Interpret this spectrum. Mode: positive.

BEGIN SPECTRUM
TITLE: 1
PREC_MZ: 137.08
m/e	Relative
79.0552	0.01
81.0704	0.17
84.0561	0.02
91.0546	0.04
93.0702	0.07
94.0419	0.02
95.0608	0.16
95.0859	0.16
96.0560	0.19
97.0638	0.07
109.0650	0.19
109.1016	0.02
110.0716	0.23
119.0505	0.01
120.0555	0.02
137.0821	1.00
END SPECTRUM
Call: Unassigned. tR 9.4 min.

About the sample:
Instrument: Q Exactive
Run type: standard
Dose: 10 uM
Material: mixture of 137 standard compounds
Method: Q Exactive
Title: 137 Standarts QE No Background
Keywords: Calibration Curve, 137 Standards
Repository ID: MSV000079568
